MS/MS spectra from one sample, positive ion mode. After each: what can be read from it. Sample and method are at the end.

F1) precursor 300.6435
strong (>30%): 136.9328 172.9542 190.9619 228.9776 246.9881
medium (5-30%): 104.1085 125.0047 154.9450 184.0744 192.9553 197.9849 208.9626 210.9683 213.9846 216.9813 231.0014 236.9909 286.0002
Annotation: Likely inorganic or metal-containing ion. Observed at 7.5 min.

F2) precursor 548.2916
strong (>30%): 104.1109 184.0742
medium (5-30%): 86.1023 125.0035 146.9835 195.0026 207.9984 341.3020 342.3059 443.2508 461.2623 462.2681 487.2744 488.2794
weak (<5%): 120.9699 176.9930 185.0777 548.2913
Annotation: Composition C24H48NNaO9P+; not identified further. Likely class: Glycerophospholipids. This scan alone may not settle the call. Observed at 7.5 min.
Fragment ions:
548.2913 C24H48NNaO9P+ precursor
207.9984 C3H8NNaO6P+
195.0026 C3H9NaO6P+
176.9930 C3H7NaO5P+
146.9835 C4H4O4P+

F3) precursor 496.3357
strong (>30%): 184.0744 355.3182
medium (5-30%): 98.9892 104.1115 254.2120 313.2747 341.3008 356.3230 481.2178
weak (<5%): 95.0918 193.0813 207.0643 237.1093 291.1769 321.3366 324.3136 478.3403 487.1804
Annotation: Composition C24H51NO7P+; not identified further. This scan alone may not settle the call. Observed at 7.5 min.
Fragment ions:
313.2747 C19H37O3+ (loss of C5H14NO4P)
254.2120 C15H28NO2+

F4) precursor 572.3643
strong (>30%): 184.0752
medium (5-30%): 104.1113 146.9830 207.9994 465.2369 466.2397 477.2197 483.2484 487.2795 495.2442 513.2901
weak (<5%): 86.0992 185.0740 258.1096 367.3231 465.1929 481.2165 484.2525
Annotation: A weak lead: LPC 22:4, C30H54NO7P, [M+H]+. Observed at 7.5 min.
Fragment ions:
258.1096 C8H21NO6P+

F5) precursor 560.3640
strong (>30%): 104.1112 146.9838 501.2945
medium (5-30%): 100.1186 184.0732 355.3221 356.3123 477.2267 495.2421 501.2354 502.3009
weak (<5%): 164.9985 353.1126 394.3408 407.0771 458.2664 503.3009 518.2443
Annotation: A weak lead: LPC 19:0, C27H56NO7P, [M+Na]+. Observed at 7.6 min.
Fragment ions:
501.2945 C24H47NaO7P+ (loss of C3H9N)
458.2664 C21H42NNaO6P+ (loss of C6H14O)
355.3221 C22H43O3+
146.9838 C4H4O4P+

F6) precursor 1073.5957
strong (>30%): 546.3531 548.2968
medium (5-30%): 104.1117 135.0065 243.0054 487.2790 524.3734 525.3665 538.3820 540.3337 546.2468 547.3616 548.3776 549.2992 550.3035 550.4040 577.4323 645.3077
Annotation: Composition C48H96N2NaO18P2+; not identified further. Another ion of the same compound would help confirm this. Much of the strong signal is not assigned to this ion. Observed at 7.6 min.

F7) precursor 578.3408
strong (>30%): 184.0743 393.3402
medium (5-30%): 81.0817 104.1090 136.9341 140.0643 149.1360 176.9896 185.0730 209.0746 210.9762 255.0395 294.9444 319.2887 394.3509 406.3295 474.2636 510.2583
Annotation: Likely formula C28H52NO9P ([M+H]+, ion C28H53NO9P+). Likely class: Glycerophospholipids. Observed at 7.7 min.
Fragment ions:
474.2636 C23H41NO7P+ (loss of C5H12O2)

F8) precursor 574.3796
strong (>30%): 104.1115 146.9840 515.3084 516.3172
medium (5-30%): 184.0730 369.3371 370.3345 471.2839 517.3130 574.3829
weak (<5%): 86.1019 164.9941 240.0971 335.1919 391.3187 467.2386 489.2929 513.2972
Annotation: Composition C28H58NNaO7P+; not identified further. This scan alone may not settle the call. Observed at 8.0 min.

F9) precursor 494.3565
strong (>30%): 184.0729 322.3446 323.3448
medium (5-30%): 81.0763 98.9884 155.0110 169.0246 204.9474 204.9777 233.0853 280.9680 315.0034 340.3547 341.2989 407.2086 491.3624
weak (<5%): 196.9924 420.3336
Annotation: Composition C25H53NO6P+; not identified further. This scan alone may not settle the call. Observed at 8.1 min.

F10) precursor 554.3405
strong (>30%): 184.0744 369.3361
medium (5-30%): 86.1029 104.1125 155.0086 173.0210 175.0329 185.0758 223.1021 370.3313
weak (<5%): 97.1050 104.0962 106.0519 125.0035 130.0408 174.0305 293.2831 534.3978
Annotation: Probably LPS 20:0, C26H52NO9P, as [M+H]+. This scan alone may not settle the call. Observed at 8.1 min.
Fragment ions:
370.3313 C22H44NO3+ (loss of C4H9O6P)
369.3361 C23H45O3+ (loss of C3H8NO6P)
173.0210 C3H10O6P+

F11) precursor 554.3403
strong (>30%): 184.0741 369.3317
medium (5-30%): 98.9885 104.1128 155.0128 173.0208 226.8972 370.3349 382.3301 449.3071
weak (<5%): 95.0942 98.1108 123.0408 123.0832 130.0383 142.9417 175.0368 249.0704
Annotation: Composition C26H53NO9P+; not identified further. This scan alone may not settle the call. Observed at 8.1 min.

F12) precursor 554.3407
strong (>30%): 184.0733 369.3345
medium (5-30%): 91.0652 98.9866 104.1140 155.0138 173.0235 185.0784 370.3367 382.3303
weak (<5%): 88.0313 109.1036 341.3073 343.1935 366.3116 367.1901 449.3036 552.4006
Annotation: Probably LPS 20:0, C26H52NO9P, as [M+H]+. This scan alone may not settle the call. Observed at 8.2 min.
Fragment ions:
367.1901 C16H32O7P+ (loss of C10H21NO2)

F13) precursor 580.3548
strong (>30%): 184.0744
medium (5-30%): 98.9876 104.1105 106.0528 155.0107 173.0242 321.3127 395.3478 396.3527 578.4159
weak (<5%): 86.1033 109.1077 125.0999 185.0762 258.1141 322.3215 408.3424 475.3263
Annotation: Likely formula C28H54NO9P ([M+H]+, ion C28H55NO9P+). Likely class: Glycerophospholipids. This scan alone may not settle the call. Observed at 8.2 min.
Fragment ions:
155.0107 C3H8O5P+

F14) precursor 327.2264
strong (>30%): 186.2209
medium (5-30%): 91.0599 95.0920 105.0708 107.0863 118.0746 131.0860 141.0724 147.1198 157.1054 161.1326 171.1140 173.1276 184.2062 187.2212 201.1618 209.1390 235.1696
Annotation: Tentative composition C20H32NaO2+. This scan alone may not settle the call. Much of the strong signal is not assigned to this ion. Observed at 8.3 min.

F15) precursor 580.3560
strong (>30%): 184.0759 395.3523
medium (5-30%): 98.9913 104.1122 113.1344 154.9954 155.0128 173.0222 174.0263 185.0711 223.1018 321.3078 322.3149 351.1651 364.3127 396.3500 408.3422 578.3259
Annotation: Probably LPS 22:1, C28H54NO9P, as [M+H]+. Observed at 8.4 min.
Fragment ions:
395.3523 C25H47O3+ (loss of C3H8NO6P)
173.0222 C3H10O6P+

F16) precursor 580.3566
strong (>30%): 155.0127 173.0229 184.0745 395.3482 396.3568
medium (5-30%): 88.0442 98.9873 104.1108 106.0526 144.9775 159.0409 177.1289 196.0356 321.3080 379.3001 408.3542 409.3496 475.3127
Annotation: Composition C28H55NO9P+; not identified further. This scan alone may not settle the call. Observed at 8.4 min.

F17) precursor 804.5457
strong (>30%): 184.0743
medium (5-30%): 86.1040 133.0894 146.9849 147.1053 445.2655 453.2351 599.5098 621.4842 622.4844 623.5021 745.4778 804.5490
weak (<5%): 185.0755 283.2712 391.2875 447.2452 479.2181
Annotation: Likely formula C46H78NO8P ([M+H]+, ion C46H79NO8P+). Likely class: Glycerophospholipids. Observed at 8.4 min.
Fragment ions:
804.5490 C46H79NO8P+ precursor
621.4842 C34H70O7P+ (loss of C12H9NO)
479.2181 C25H36O7P+
146.9849 C4H4O4P+

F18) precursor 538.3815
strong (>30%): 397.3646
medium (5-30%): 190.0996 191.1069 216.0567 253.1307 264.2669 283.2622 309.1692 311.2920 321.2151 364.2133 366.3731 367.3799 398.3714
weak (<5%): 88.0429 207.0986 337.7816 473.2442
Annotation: Tentative composition C27H57NO7P+. Observed at 8.6 min.

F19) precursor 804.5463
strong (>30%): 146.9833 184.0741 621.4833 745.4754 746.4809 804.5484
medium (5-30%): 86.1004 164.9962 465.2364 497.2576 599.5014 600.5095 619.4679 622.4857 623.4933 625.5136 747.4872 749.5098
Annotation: Composition C44H80NNaO8P+; not identified further. Observed at 8.8 min.

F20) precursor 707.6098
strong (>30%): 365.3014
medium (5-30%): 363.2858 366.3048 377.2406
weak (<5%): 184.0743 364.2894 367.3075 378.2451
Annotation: Composition C42H84NaO6+; not identified further. Observed at 8.8 min.

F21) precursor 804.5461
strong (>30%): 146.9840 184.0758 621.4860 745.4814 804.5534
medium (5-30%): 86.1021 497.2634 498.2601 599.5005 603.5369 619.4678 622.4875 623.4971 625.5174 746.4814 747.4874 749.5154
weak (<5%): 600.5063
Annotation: Likely formula C44H80NO8P ([M+Na]+, ion C44H80NNaO8P+). Likely class: Glycerophospholipids. Observed at 8.9 min.
Fragment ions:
804.5534 C44H80NNaO8P+ precursor
749.5154 C43H74O8P+ (loss of CH6NNa)
745.4814 C41H71NaO8P+ (loss of C3H9N)
619.4678 C32H69NaO7P+ (loss of C12H11NO)
603.5369 C39H71O4+
599.5005 C37H68NaO4+
497.2634 C24H43NaO7P+
146.9840 C4H4O4P+

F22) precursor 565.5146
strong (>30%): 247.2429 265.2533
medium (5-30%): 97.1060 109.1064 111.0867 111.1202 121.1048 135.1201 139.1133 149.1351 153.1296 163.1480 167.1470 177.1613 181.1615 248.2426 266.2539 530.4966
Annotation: Composition C36H69O4+; not identified further. This scan alone may not settle the call. Much of the strong signal is not assigned to this ion. Observed at 8.9 min.

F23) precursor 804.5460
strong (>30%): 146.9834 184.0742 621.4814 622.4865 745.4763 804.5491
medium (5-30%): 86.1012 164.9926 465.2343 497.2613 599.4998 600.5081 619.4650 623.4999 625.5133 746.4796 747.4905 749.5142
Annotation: Likely formula C44H80NO8P ([M+Na]+, ion C44H80NNaO8P+). Likely class: Glycerophospholipids. Observed at 8.9 min.
Fragment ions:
804.5491 C44H80NNaO8P+ precursor
749.5142 C43H74O8P+ (loss of CH6NNa)
745.4763 C41H71NaO8P+ (loss of C3H9N)
600.5081 C33H72NNaO4P+
599.4998 C37H68NaO4+
164.9926 C2H7NaO5P+
146.9834 C4H4O4P+

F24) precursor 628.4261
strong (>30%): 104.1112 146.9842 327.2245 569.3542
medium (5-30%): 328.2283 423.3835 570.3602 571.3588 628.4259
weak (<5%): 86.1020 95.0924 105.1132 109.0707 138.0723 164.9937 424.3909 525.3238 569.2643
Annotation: Composition C32H64NNaO7P+; not identified further. Observed at 8.9 min.

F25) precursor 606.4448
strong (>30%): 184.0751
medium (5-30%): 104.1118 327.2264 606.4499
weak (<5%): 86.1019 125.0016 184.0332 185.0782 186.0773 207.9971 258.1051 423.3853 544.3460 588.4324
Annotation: Probably LPC 24:1 or its isomer PC O-24:1, C32H64NO7P, as [M+H]+. This scan alone may not settle the call. Observed at 8.9 min.

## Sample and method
Source: Mus musculus
Acquired on: maXis 4G
Sample metadata: material: colon; treatment: PLT bile acid gavage; extract: methanol-water (7:3)
Project: Bile acids gavage experiment
